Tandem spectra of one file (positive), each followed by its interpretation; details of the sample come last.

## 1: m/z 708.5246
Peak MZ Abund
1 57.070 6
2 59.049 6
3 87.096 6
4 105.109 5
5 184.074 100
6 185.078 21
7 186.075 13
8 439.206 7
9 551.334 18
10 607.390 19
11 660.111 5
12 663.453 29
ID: No formula scored well. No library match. It comes off at 17.0 min.

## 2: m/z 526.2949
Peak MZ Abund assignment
1 69.068 19
2 71.049 14 C4H7O+
3 89.060 26
4 91.052 9
5 95.088 13
6 104.103 10
7 105.109 14
8 120.967 15
9 121.102 15 C9H13+
10 133.085 18
11 133.099 9
12 163.012 19
13 164.010 9
14 184.072 21 C5H15NO4P+
15 203.181 12 C15H23+
16 213.163 10
17 280.908 13
18 290.117 8 C12H21NO5P+
19 385.274 100 C25H37O3+
20 480.303 9
21 481.510 34
22 526.297 18 C27H45NO7P+ (precursor)
ID: Best ion formula, uncertain: C27H45NO7P+. It comes off at 17.0 min.

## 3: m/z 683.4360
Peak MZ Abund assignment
1 60.081 3
2 89.058 8
3 118.097 5
4 192.093 10
5 199.095 6 C8H16NaO4+
6 219.204 5
7 221.154 4 C14H21O2+
8 238.110 3
9 259.143 5
10 295.188 6 C15H28NaO4+
11 301.212 2 C18H30NaO2+
12 312.302 1
13 325.147 3 C20H21O4+
14 357.219 3
15 363.289 4
16 469.325 2
17 475.872 2
18 478.328 5
19 503.272 3
20 593.279 6
21 665.558 1
22 683.434 100 C35H64NaO11+ (precursor)
ID: Ion C35H64NaO11+, likely [M+Na]+ of C35H64O11; structure open. Another ion of the same compound would help confirm this. It comes off at 17.2 min.

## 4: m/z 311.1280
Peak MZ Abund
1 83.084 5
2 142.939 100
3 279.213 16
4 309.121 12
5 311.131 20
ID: Best ion formula, uncertain: C19H19O4+. May be an in-source fragment. Some main peaks are unassigned, so the spectrum may be mixed. It comes off at 17.3 min.

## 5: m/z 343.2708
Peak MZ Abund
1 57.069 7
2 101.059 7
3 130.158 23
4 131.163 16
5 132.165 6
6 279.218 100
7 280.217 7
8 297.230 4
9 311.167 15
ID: Candidate ion formulas, none certain: C17H35N4O3+, score 0.09. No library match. It comes off at 17.3 min.

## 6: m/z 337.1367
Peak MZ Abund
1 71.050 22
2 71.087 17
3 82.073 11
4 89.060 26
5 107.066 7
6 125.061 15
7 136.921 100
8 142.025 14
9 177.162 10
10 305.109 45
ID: Mass differences fit CH4O to 305.109. No formula scored well. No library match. It comes off at 17.4 min.

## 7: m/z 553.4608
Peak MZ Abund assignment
1 57.071 2 C4H9+
2 59.052 5
3 71.087 6 C5H11+
4 73.064 8 C4H9O+
5 89.060 21
6 133.087 27
7 177.114 4
8 195.121 3
9 282.906 2
10 283.178 3
11 295.186 2
12 296.201 2
13 371.225 4
14 371.241 4
15 400.954 2
16 478.331 5
17 495.075 3
18 521.389 1
19 525.227 2
20 537.868 3
21 538.111 4
22 553.459 100 C35H62NaO3+ (precursor)
ID: [M+Na]+ of C35H62O3; a weak lead is Irganox 1076, CCCCCCCCCCCCCCCCCCOC(=O)CCc1cc(C(C)(C)C)c(O)c(C(C)(C)C)c1 or something close to it. Another ion of the same compound would help confirm this. It comes off at 17.7 min.

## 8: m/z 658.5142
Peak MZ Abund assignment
1 57.070 33 C4H9+
2 71.086 9 C5H11+
3 87.043 6
4 89.060 88 C4H9O2+
5 115.058 6
6 127.110 5
7 131.070 11 C6H11O3+
8 133.086 100 C6H13O3+
9 134.088 11
10 135.106 7
11 177.113 63 C8H17O4+
12 220.121 6
13 221.142 5
14 275.095 4
15 283.082 5
16 371.229 8 C16H35O9+
17 441.267 4
18 459.281 47 C20H43O11+
19 478.326 6
20 479.332 5
21 497.378 27
22 532.310 4
ID: Ion C33H72NO11+, likely [M+NH4]+ of C33H68O11; structure open. It comes off at 17.8 min.
Chance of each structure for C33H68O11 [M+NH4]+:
  CCCCCCCCCCCC(C)OCCOCCOCCOCCOCCOCCOCCOCCOCCOCCO, p=0.13
  C13-Alcohol-10-ethoxylate, CCCCCCCCCCCCCOCCOCCOCCOCCOCCOCCOCCOCCOCCOCCO, p=0.11
  not listed, p=0.76

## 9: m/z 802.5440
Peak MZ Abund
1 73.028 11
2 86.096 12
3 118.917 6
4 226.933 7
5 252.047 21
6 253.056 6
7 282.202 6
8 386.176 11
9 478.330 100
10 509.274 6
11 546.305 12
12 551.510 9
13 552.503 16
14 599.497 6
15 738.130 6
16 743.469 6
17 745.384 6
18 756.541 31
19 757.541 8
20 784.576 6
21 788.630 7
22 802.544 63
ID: Mass differences fit CH2O2 to 756.541. No formula scored well. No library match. It comes off at 18.0 min.

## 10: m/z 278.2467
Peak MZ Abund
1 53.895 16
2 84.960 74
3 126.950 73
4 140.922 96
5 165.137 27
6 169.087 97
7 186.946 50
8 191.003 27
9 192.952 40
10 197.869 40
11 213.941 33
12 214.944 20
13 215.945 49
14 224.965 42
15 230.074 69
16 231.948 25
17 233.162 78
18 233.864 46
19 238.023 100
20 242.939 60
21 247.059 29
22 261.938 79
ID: The ion is C16H33NNaO+. Another ion of the same compound would help confirm this. Some main peaks are unassigned, so the spectrum may be mixed. It comes off at 18.0 min.

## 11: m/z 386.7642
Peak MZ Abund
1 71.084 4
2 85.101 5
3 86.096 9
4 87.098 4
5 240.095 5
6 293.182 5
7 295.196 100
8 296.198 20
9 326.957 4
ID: No formula scored well. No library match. It comes off at 18.2 min.

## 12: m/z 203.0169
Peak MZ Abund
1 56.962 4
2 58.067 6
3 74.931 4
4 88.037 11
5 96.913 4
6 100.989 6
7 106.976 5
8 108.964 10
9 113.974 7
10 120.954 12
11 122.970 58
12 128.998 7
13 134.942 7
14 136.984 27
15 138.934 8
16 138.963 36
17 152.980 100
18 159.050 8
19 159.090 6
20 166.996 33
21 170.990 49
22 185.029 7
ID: Reads as inorganic or metal-containing ion. It comes off at 18.5 min.

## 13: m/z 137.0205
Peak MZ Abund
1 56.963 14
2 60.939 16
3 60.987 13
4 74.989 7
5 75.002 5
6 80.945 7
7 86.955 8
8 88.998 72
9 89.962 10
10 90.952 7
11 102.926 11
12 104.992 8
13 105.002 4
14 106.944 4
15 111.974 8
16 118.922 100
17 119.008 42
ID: Reads as inorganic or metal-containing ion. It comes off at 18.9 min.

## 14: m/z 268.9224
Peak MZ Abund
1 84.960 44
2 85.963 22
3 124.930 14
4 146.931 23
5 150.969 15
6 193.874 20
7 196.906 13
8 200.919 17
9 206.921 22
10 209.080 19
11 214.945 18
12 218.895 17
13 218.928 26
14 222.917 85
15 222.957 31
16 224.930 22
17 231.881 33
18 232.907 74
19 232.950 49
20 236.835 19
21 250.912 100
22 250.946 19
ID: Mass differences fit H2O to 250.912, CH2O2 to 222.917. No formula scored well. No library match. It comes off at 19.7 min.

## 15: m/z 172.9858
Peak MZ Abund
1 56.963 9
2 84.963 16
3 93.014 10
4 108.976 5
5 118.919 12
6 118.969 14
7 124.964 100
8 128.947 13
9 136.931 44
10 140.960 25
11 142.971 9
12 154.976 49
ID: Reads as inorganic or metal-containing ion. It comes off at 20.4 min.

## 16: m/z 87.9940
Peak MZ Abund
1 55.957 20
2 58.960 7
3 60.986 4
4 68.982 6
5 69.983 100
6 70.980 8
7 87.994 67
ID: Reads as inorganic or metal-containing ion. It comes off at 22.3 min.

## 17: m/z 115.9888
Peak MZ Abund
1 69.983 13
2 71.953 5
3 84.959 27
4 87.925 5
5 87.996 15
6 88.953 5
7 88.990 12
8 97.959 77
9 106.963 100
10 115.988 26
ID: Reads as inorganic or metal-containing ion. It comes off at 22.5 min.

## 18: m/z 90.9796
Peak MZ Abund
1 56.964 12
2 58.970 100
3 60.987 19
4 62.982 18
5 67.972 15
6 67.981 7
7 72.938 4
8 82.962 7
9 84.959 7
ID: Reads as inorganic or metal-containing ion. It comes off at 22.8 min.

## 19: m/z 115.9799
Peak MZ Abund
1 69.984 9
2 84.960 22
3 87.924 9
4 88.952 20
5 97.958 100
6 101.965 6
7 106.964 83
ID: Reads as inorganic or metal-containing ion. It comes off at 24.5 min.

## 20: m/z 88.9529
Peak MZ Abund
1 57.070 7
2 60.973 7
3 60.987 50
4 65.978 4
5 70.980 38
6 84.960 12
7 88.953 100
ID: Reads as inorganic or metal-containing ion. It comes off at 24.8 min.

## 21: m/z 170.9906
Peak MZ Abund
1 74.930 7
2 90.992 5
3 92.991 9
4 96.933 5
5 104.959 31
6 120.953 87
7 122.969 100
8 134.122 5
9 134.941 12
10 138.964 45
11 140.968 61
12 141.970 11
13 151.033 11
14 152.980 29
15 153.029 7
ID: Reads as inorganic or metal-containing ion. It comes off at 25.0 min.

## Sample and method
Source: Mus musculus
Acquired on: 6545 Q-TOF LC/MS
Preparation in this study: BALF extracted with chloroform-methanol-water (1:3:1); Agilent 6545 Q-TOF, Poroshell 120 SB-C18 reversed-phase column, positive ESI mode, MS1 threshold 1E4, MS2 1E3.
Latitude and longitude as deposited: 40.00 N, 83.02 W
Material: bronchoalveolar lavage fluid
Treatment: ARDS, sham treatment
Extract: chloroform-methanol-water (1:3:1)
Health: ARDS
Dataset: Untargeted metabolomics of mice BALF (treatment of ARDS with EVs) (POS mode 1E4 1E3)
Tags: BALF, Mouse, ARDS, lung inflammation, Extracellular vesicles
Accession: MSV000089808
